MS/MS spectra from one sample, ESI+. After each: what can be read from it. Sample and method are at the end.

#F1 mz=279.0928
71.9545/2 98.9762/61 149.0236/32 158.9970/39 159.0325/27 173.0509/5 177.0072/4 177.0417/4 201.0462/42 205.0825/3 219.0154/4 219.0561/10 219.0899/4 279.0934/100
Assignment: Composition C18H16OP+; not identified further. Much of the strong signal is not assigned to this ion. Elutes at 193 s.

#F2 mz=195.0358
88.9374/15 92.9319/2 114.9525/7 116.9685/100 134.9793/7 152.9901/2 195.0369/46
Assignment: Reads as inorganic or metal-containing ion. Elutes at 134 s.

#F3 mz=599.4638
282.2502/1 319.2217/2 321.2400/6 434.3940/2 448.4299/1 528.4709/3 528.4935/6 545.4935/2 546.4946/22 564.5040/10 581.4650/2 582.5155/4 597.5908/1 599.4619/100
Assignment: Tentative composition C36H64NaO5+. Another ion of the same compound would help confirm this. Elutes at 212 s.

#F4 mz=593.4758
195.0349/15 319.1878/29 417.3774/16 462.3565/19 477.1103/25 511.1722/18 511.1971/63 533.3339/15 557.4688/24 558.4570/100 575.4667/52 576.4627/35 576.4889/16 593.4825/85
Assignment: Tentative composition C36H65O6+. Elutes at 132 s.

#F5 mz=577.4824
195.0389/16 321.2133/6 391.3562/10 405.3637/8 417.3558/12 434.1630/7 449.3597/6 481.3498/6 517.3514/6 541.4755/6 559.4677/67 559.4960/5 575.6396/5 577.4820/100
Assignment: Tentative composition C36H65O5+. Elutes at 179 s.

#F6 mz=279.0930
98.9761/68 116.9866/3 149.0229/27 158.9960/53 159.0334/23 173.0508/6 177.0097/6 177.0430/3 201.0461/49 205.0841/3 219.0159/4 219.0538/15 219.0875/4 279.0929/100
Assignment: Composition C18H16OP+; not identified further. Much of the strong signal is not assigned to this ion. Elutes at 178 s.

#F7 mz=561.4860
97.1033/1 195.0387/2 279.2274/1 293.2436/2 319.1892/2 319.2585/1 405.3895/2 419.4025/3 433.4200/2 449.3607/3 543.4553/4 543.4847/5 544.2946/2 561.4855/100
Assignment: Tentative composition C36H65O4+. This spectrum alone may not be enough to confirm it. Elutes at 179 s.

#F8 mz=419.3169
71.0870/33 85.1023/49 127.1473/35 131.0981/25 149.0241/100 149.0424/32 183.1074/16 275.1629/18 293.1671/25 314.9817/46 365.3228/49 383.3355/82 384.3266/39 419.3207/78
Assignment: Tentative composition C26H43O4+. This scan alone may not settle the call. Elutes at 247 s.

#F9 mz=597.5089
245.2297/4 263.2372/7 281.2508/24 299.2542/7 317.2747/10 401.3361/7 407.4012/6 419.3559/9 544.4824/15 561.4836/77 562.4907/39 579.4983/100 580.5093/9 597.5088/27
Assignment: Tentative composition C36H69O6+. Another ion of the same compound would help confirm this. Elutes at 163 s.

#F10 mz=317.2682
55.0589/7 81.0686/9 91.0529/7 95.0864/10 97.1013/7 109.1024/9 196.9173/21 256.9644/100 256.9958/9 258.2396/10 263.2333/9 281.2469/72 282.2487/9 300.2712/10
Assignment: Tentative composition C18H37O4+. Elutes at 175 s.

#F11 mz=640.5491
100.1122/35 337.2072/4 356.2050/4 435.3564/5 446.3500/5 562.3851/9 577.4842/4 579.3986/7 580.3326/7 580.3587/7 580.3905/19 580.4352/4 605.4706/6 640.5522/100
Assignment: Small ions: 100.1122 C6H14N+. Elutes at 123 s.

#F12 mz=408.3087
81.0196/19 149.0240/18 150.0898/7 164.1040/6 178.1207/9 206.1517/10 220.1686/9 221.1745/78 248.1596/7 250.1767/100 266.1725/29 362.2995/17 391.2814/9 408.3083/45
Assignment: Tentative composition C24H42NO4+. This scan alone may not settle the call. Elutes at 199 s.

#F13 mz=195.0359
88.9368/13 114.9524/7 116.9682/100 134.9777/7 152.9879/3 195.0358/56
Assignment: Reads as inorganic or metal-containing ion. Elutes at 67 s.

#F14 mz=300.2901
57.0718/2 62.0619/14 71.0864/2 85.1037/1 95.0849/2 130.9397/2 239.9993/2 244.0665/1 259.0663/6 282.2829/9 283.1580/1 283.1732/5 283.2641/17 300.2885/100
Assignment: Composition C18H38NO2+; not identified further. Elutes at 142 s.

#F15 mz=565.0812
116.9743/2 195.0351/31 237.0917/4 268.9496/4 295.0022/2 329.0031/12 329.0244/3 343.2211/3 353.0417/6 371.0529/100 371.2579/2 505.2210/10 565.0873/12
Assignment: Tentative formulas, best first: C27H22N2O8PS+ (score 0.57, explains 80%); C16H27N2O16P2+ (score 0.17, explains 80%). If right, neutral C27H21N2O8PS, [M+H]+. Elutes at 194 s.

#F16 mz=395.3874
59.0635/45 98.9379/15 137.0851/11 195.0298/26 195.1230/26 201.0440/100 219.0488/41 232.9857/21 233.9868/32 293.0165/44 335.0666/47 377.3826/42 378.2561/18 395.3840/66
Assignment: Tentative composition C26H51O2+. This scan alone may not settle the call. Elutes at 242 s.

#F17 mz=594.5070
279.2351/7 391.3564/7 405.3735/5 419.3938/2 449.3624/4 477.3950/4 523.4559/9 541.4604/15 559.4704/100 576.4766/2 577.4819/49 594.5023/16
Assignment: C36H68NO5+; most likely C36H64O5 as [M+NH4]+. No structure assigned. Elutes at 184 s.
Peak assignments: 577.4819: C36H65O5+ (NH3 lost); 559.4704: C36H63O4+ (H2O + NH3 lost); 541.4604: C36H61O3+ (2 H2O + NH3 lost); 449.3624: C28H49O4+; 405.3735: C27H49O2+; 391.3564: C26H47O2+

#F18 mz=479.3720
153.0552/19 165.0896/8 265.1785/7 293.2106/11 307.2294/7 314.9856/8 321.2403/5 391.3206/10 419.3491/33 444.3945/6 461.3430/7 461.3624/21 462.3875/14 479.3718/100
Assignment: Tentative composition C29H51O5+. This scan alone may not settle the call. Elutes at 255 s.

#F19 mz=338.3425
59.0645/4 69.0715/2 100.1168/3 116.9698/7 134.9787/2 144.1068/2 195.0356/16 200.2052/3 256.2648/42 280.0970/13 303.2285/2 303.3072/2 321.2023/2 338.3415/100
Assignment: Tentatively N-cyclohexylhexadecanamide, CCCCCCCCCCCCCCCC(=O)NC1CCCCC1 or a related isomer (C22H43NO, [M+H]+). Elutes at 257 s.
Peak assignments: 338.3415: precursor; 303.3072: C22H39+ (H2O + NH3 lost); 256.2648: C16H34NO+ (C6H10 lost)
Chance of each structure for C22H43NO [M+H]+: N-cyclohexylhexadecanamide, CCCCCCCCCCCCCCCC(=O)NC1CCCCC1, p=54%; C=CCCCCNC(=O)CCCCCCCCCCCCCCC (in silico), p=5%; other, p=41%

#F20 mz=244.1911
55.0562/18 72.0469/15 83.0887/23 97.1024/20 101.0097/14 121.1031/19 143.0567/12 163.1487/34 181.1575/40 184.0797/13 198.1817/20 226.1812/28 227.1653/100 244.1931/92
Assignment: Neutral losses: NH3 to 227.1653, H2O to 226.1812. Small ions: 97.1024 C7H13+. Elutes at 198 s.

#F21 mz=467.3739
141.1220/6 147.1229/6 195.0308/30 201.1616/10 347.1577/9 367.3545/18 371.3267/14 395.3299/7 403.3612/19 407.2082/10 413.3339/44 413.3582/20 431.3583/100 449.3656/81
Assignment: Neutral losses: H2O to 449.3656, CH2O2 + H2O to 403.3612. Elutes at 68 s.

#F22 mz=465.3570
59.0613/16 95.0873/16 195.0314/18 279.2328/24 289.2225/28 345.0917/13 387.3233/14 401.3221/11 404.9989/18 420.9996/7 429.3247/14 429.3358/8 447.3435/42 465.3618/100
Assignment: Tentative composition C28H49O5+. Elutes at 65 s.

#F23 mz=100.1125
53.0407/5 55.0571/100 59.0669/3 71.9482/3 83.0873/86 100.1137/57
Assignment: Composition C6H14N+; not identified further. Elutes at 177 s.

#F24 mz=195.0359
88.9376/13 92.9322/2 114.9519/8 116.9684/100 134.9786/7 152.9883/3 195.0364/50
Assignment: Reads as inorganic or metal-containing ion. Elutes at 145 s.

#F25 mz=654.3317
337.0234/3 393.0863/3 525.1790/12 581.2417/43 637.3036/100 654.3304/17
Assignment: Tentatively CC(C)(C)c1ccc(OP2(=O)OCC3(CO2)COP(=O)(Oc2ccc(C(C)(C)C)cc2C(C)(C)C)OC3)c(C(C)(C)C)c1 (C33H50O8P2, [M+NH4]+). Elutes at 168 s.
Peak assignments: 654.3304: precursor; 637.3036: C33H51O8P2+ (NH3 lost); 581.2417: C29H43O8P2+ (C4H11N lost); 525.1790: C25H35O8P2+
Chance of each structure for C33H50O8P2 [M+NH4]+: CC(C)(C)c1ccc(OP2(=O)OCC3(CO2)COP(=O)(Oc2ccc(C(C)(C)C)cc2C(C)(C)C)OC3)c(C(C)(C)C)c1, p=63%; other, p=37%

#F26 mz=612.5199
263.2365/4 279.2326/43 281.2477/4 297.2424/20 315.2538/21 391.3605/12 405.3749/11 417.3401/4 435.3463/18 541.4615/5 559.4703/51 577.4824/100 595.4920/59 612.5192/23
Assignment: C36H70NO6+; most likely C36H66O6 as [M+NH4]+. No structure assigned. Elutes at 154 s.
Peak assignments: 612.5192: precursor; 595.4920: C36H67O6+ (NH3 lost); 577.4824: C36H65O5+ (H2O + NH3 lost); 559.4703: C36H63O4+ (2 H2O + NH3 lost); 541.4615: C36H61O3+ (H9NO3 lost); 405.3749: C27H49O2+; 315.2538: C18H35O4+; 297.2424: C18H33O3+; 281.2477: C18H33O2+; 279.2326: C18H31O2+; 263.2365: C18H31O+

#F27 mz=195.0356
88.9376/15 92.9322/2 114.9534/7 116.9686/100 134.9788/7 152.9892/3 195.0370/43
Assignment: Reads as inorganic or metal-containing ion. Elutes at 195 s.

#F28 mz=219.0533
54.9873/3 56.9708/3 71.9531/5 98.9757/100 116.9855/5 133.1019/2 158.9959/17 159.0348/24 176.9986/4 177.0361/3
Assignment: Reads as metal adduct ion. Elutes at 59 s.

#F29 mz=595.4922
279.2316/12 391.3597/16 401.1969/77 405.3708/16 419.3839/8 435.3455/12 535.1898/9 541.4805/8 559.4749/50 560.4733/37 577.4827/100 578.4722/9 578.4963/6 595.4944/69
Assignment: C36H67O6+; most likely C36H66O6 as [M+H]+. No structure assigned. This scan alone may not settle the call. Elutes at 140 s.
Peak assignments: 595.4944: precursor; 577.4827: C36H65O5+ (H2O lost); 559.4749: C36H63O4+ (2 H2O lost); 541.4805: C33H65O5+ (C3H2O lost); 435.3455: C27H47O4+; 391.3597: C26H47O2+; 279.2316: C18H31O2+
Chance of each structure for C36H66O6 [M+H]+: CCCCCCC(O)CC=CCCCCCCC(C(=O)O)C(=CCC(O)CCCCCC)CCCCCCCC(=O)O, p=4%; CCCCCCC(O)CC=CCCCCCCC(C(=O)O)C(=CCCCCCCCCO)CCCCCCCC(=O)O, p=3%; other, p=93%

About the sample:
Species: Homo sapiens
This injection: material: fasted plasma; clinical group: bipolar disorder (type I); method: positive mode QTOF
Dataset: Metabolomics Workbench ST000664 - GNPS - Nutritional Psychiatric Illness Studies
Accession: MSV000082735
